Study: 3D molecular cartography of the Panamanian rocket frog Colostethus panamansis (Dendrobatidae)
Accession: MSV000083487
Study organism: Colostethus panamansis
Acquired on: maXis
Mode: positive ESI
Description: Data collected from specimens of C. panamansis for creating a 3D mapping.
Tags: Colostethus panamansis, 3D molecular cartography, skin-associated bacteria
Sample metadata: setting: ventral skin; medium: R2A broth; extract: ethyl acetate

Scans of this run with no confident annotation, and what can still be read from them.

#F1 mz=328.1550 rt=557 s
95.051; 4% C6H7O+ / 96.091; 2% / 105.072; 5% / 107.049; 3% / 115.055; 3% / 120.081; 3% / 122.063; 4% / 123.076; 2% / 131.071; 2% / 132.045; 10% C8H6NO+ / 132.078; 10% / 133.045; 3% / 133.064; 4% C9H9O+ / 134.091; 2% / 142.065; 7% C10H8N+ / 144.081; 4% C10H10N+ / 144.111; 2% / 146.060; 4% C9H8NO+ / 151.075; 28% C9H11O2+ / 152.079; 7% / 160.076; 100% C10H10NO+ / 161.079; 7% / 178.083; 18% / 193.131; 3% / 196.012; 2% / 234.091; 2% / 292.130; 3% / 310.141; 5% C19H20NO3+ loss of H2O
Call: Likely formula C19H21NO4 ([M+H]+, ion C19H22NO4+). Confidence 0.83.

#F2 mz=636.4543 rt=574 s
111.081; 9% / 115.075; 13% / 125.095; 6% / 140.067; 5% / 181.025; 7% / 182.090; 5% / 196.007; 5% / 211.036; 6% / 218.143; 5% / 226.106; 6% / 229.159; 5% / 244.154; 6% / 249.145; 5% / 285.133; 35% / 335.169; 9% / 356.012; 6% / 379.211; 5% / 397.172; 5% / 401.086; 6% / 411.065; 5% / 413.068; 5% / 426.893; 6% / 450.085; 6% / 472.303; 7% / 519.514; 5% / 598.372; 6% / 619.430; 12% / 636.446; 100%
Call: Mass differences fit NH3 to 619.430. Tentative formulas, best first: C35H62N3O7+ 0.13. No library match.

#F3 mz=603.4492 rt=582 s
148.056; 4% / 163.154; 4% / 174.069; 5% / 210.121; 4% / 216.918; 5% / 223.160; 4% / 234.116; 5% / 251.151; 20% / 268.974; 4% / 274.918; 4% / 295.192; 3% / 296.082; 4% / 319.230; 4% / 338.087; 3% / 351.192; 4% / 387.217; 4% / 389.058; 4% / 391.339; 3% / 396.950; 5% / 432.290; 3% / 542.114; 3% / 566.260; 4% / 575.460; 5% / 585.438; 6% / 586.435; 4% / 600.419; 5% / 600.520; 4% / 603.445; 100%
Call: Mass differences fit H2O to 585.438. Fragments with one fitting formula: 163.154 C6H19N4O+. Formula: undetermined. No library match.

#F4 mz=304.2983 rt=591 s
105.073; 14% / 122.067; 6% / 125.056; 5% / 154.099; 6% / 166.953; 6% / 167.066; 9% / 168.107; 5% / 171.048; 5% / 173.137; 6% / 174.035; 7% / 195.177; 7% / 200.093; 5% / 201.054; 6% / 209.121; 7% / 211.118; 5% / 212.236; 100% C14H30N+ loss of C7H8 / 213.241; 25% / 217.076; 5% / 219.072; 6% / 223.108; 7% / 235.143; 6% / 238.915; 5% / 243.095; 5% / 246.110; 5% / 285.100; 6% / 301.060; 5% / 302.306; 9% / 304.298; 90% C21H38N+ precursor
Call: Tentatively Benzododecinium, CCCCCCCCCCCC[N+](C)(C)Cc1ccccc1 or a related isomer (C21H38N, [M]+). Confidence 0.58.
Ranked candidates for C21H38N [M]+: Benzododecinium, CCCCCCCCCCCC[N+](C)(C)Cc1ccccc1: 58%; other: 42%

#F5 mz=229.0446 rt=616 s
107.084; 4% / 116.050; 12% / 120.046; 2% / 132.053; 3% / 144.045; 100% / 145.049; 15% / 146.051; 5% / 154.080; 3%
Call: Tentative formulas, best first: C12H9N2OS+ 0.15. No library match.

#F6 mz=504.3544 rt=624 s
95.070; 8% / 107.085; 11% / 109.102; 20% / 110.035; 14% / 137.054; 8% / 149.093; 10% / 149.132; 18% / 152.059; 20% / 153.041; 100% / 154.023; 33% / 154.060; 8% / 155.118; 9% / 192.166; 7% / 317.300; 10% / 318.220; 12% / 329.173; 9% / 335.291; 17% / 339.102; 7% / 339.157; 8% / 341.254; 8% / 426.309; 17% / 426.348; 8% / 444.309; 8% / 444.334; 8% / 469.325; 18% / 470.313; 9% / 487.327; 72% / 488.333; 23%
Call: Mass differences fit NH3 to 487.327, C6H6 to 426.309. Fragments with one fitting formula: 109.102 C8H13+. Formula: undetermined. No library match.

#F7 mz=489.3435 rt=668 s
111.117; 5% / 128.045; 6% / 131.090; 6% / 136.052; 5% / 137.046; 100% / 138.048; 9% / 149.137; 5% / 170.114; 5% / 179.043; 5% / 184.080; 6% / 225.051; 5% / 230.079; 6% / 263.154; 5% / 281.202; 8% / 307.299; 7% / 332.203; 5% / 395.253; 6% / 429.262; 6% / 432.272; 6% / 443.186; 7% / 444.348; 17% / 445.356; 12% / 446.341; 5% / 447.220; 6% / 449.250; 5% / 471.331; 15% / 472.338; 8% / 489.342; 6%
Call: Mass differences fit H2O to 471.331, CO2 to 445.356. Formula: undetermined. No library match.

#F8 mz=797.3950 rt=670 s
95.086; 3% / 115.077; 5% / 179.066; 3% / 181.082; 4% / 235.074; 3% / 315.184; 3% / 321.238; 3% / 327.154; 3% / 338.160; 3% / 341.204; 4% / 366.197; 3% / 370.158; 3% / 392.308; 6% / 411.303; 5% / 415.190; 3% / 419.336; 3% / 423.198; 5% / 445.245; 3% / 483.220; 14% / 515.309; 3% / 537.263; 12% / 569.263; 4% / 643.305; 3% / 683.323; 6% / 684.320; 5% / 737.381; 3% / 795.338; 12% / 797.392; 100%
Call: Fragments with one fitting formula: 115.077 C6H11O2+, 95.086 C7H11+. Formula: undetermined. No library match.

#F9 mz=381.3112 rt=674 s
107.083; 4% / 108.081; 3% / 110.062; 3% / 126.091; 4% / 152.141; 6% / 176.119; 3% / 180.173; 3% / 208.169; 6% C13H22NO+ / 220.171; 6% C14H22NO+ / 234.109; 6% / 279.168; 4% / 291.169; 13% / 292.170; 4% / 308.207; 3% / 317.263; 4% / 318.279; 43% C21H36NO+ loss of CH5NO2 / 319.285; 9% / 321.242; 4% C20H33O3+ loss of C2H8N2 / 328.260; 4% C22H34NO+ loss of 2 H2O + NH3 / 333.222; 4% / 335.203; 3% / 336.230; 7% / 346.274; 100% C22H36NO2+ loss of H2O + NH3 / 347.276; 15% / 361.282; 5% / 363.298; 9% C22H39N2O2+ loss of H2O / 364.287; 4% C22H38NO3+ loss of NH3 / 379.291; 6%
Call: Ion formula probably C22H41N2O3+. Confidence 0.81.

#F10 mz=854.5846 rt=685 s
121.067; 8% / 133.086; 55% C6H13O3+ / 147.081; 20% C10H11O+ / 149.094; 9% / 163.112; 9% C11H15O+ / 165.091; 16% C10H13O2+ / 175.098; 22% C8H15O4+ / 177.111; 30% C8H17O4+ / 178.113; 7% / 209.115; 8% C12H17O3+ / 219.122; 9% C10H19O5+ / 221.141; 12% / 247.206; 78% C17H27O+ / 248.211; 12% / 255.161; 9% / 265.167; 12% C12H25O6+ / 273.222; 29% C19H29O+ / 291.232; 100% C19H31O2+ / 292.233; 29% / 317.246; 17% C21H33O2+ / 323.200; 8% C22H27O2+ / 335.259; 16% C21H35O3+ / 353.214; 13% / 392.315; 10% C24H42NO3+ / 394.329; 22% C24H44NO3+ / 837.548; 26% C43H81O15+ loss of NH3 / 838.568; 13% / 854.585; 91% C43H84NO15+ precursor
Call: Ion formula probably C43H84NO15+. Confidence 0.85.

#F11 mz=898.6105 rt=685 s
121.064; 8% C8H9O+ / 131.070; 14% C6H11O3+ / 133.086; 100% C6H13O3+ / 147.078; 26% / 150.098; 8% / 163.108; 20% / 165.089; 24% C10H13O2+ / 175.104; 13% / 177.113; 20% C8H17O4+ / 209.116; 16% C12H17O3+ / 211.136; 12% / 219.116; 8% C17H15+ / 235.137; 8% / 247.207; 45% C17H27O+ / 248.210; 10% / 289.252; 15% C20H33O+ / 291.232; 63% C19H31O2+ / 292.229; 15% C18H30NO2+ / 318.255; 10% / 335.257; 15% C21H35O3+ / 379.288; 18% / 392.312; 39% / 394.328; 10% C24H44NO3+ / 413.266; 9% C26H37O4+ / 881.602; 22% / 882.552; 8% / 882.593; 13% / 898.608; 97% C45H88NO16+ precursor
Call: Ion formula probably C45H88NO16+. Confidence 0.58.

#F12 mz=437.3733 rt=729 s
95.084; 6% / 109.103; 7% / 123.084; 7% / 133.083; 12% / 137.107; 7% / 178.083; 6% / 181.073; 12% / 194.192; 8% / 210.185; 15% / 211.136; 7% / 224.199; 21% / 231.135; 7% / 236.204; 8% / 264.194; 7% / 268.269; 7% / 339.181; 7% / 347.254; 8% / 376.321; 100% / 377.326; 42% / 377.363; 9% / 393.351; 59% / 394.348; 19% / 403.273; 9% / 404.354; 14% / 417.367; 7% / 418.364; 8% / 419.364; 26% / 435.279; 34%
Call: Mass differences fit H2O to 419.364. Tentative formulas, best first: C26H49N2O3+ 0.88. Top candidate: [M+H]+ of C26H48N2O3. Under C26H49N2O3+: fragments: 419.364 C26H47N2O2+, 393.351 C24H45N2O2+, 376.321 C24H42NO2+, 264.194 C16H26NO2+, 224.199 C14H26NO+, 210.185 C13H24NO+, 194.192 C13H24N+, 137.107 C8H13N2+, 95.084 C7H11+. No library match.

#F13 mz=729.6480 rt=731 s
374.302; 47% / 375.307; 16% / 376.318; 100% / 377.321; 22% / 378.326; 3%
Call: Tentative formulas, best first: C47H85O5+ 0.10. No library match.

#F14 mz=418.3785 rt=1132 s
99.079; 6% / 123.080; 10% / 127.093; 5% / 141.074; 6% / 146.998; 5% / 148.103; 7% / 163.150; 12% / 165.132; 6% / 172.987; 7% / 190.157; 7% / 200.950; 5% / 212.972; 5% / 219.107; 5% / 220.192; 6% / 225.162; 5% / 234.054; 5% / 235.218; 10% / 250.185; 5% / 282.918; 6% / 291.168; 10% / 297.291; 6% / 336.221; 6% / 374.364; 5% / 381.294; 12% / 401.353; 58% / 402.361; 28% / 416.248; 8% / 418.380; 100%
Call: Mass differences fit NH3 to 401.353. Tentative formulas, best first: C26H48N3O+ 0.88. Top candidate: [M+H]+ of C26H47N3O. Under C26H48N3O+: assigned ions: 401.353 C26H45N2O+, 297.291 C18H37N2O+, 235.218 C15H27N2+, 225.162 C17H21+, 163.150 C12H19+, 123.080 C8H11O+. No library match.

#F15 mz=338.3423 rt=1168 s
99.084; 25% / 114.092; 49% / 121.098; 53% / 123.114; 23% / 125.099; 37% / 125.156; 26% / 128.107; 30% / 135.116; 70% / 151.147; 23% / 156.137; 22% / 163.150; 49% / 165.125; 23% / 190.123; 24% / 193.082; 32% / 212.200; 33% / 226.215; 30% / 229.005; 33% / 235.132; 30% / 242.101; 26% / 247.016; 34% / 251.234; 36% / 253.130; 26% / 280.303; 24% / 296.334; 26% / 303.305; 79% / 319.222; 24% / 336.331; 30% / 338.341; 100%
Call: Ion formula probably C22H44NO+. Some main peaks are unassigned, so the spectrum may be mixed.

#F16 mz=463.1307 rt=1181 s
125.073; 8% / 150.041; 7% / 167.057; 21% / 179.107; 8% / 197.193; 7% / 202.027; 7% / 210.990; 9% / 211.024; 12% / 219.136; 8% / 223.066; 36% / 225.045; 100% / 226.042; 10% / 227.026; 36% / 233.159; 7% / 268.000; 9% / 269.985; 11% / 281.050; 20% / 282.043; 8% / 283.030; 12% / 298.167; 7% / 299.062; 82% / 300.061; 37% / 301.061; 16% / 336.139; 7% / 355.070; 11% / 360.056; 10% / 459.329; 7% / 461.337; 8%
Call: Fragments with one fitting formula: 125.073 C6H9N2O+. Formula: undetermined. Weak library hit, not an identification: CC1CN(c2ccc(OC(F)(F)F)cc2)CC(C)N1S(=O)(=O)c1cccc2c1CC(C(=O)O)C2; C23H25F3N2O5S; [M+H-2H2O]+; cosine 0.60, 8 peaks.
